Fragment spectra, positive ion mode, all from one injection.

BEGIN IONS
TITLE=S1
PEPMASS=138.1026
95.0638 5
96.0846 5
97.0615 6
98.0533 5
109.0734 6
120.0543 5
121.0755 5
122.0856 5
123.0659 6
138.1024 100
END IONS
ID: Likely formula C7H11N3 ([M+H]+, ion C7H12N3+). It comes off at 9.9 min.

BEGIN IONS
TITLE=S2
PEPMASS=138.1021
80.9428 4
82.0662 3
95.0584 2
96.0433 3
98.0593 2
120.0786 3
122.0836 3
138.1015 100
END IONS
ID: Ion formula C7H12N3+; adduct and structure open. A better scan would help confirm this. It comes off at 10.0 min.

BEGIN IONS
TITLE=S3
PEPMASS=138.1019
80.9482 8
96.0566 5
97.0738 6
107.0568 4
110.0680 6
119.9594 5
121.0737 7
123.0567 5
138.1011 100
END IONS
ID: Ion formula C7H12N3+; adduct and structure open. A better scan would help confirm this. It comes off at 10.0 min.

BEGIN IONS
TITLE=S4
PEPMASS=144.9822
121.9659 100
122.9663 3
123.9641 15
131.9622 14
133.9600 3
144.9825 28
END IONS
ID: Likely inorganic or metal-containing ion. (p = 0.80). It comes off at 10.0 min.

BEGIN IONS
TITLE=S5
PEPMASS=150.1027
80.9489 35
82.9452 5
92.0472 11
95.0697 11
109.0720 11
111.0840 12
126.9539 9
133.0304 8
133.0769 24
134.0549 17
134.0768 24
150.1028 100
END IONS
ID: Ion formula probably C8H12N3+. A better scan would help confirm this. It comes off at 10.0 min.

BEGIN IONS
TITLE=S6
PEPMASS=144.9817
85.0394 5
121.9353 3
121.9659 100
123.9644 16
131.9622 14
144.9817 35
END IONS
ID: Likely inorganic or metal-containing ion. (p = 0.80). It comes off at 10.0 min.

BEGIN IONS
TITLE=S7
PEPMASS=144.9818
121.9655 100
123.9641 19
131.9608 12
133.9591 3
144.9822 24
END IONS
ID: Likely inorganic or metal-containing ion. (p = 0.80). It comes off at 10.0 min.

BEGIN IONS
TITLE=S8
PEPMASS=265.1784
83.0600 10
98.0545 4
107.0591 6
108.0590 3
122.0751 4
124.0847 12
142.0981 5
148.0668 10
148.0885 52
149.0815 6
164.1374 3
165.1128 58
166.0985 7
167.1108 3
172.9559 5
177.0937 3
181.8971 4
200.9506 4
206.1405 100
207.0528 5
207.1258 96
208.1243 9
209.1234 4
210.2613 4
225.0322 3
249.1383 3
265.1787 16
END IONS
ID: Ion formula probably C12H21N6O+. This ion alone may not settle the call. (p = 0.53). It comes off at 10.0 min.
Annotated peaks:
- 265.1787 C12H21N6O+ precursor
- 206.1405 C10H16N5+ loss of C2H5NO
- 165.1128 C8H13N4+
- 149.0815 C7H9N4+
- 142.0981 C6H12N3O+
- 83.0600 C4H7N2+

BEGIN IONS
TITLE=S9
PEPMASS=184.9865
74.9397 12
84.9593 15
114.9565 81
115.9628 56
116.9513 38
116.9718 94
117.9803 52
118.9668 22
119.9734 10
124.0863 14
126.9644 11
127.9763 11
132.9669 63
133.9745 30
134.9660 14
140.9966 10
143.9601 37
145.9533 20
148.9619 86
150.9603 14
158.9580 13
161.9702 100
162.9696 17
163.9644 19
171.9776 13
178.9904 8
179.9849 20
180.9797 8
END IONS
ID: Likely inorganic or metal-containing ion. (p = 0.80). It comes off at 10.0 min.

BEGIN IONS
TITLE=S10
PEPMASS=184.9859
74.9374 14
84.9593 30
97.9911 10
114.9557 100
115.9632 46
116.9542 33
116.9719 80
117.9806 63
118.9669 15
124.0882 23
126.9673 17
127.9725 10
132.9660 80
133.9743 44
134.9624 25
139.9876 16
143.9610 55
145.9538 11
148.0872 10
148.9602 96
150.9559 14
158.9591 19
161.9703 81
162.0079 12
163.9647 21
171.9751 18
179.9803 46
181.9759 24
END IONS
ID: Likely inorganic or metal-containing ion. (p = 0.80). It comes off at 10.1 min.

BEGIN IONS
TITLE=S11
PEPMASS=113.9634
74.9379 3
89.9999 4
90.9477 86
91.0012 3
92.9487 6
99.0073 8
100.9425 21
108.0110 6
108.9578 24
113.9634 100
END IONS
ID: Likely inorganic or metal-containing ion. (p = 0.80). It comes off at 10.1 min.

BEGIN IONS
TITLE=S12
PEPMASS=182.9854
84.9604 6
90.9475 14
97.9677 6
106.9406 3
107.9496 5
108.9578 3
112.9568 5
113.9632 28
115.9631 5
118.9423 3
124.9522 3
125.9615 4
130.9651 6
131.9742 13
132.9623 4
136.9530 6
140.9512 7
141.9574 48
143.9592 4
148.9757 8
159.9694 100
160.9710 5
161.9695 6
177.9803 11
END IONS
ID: Likely inorganic or metal-containing ion. (p = 0.80). It comes off at 10.1 min.

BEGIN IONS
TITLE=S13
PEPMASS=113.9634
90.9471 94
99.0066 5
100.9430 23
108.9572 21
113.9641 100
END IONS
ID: Likely inorganic or metal-containing ion. (p = 0.80). It comes off at 10.1 min.

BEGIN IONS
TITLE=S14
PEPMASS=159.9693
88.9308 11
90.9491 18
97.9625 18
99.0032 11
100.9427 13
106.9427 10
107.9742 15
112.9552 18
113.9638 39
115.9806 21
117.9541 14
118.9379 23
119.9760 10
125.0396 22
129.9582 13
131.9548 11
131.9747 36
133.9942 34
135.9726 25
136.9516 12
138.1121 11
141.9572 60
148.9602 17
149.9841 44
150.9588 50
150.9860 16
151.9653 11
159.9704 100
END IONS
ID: Likely inorganic or metal-containing ion. (p = 0.65). It comes off at 10.1 min.

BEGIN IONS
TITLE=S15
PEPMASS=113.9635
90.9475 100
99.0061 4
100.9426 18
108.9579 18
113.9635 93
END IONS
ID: Likely inorganic or metal-containing ion. (p = 0.80). It comes off at 10.1 min.

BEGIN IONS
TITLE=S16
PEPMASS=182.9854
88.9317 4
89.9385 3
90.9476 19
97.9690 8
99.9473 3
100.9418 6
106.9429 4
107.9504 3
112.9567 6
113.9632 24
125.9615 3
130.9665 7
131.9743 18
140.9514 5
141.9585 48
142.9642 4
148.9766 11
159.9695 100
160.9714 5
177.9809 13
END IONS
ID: Likely inorganic or metal-containing ion. (p = 0.80). It comes off at 10.1 min.

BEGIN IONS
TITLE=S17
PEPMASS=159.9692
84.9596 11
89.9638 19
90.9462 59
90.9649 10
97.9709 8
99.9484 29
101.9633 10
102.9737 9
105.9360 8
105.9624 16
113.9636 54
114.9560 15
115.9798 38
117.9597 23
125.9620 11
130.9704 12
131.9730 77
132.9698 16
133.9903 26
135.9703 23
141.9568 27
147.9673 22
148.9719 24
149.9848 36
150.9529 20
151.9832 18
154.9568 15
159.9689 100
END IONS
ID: Likely inorganic or metal-containing ion. (p = 0.80). It comes off at 10.1 min.

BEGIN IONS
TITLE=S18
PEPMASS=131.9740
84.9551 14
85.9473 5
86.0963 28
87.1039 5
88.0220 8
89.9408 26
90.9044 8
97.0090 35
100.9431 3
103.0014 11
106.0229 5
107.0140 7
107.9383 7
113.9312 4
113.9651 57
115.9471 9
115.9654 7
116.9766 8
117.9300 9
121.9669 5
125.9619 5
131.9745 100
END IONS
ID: Likely inorganic or metal-containing ion. (p = 0.65). It comes off at 10.1 min.

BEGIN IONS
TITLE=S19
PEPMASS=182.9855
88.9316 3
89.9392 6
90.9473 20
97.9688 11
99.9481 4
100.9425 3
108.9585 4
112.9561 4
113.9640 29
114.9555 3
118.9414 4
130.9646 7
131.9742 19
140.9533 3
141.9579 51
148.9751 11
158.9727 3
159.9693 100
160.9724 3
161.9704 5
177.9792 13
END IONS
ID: Likely inorganic or metal-containing ion. (p = 0.80). It comes off at 10.1 min.

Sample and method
Species: Escherichia coli
Acquired on: maXis 4G
Preparation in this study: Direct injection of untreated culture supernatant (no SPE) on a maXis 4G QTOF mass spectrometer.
Run details: extract: untreated, no SPE; setting: American Gut bloom isolates; method: direct injection, maXis 4G; material: culture supernatant
Dataset: AMG Bloom Attack untreated supernatant
Repository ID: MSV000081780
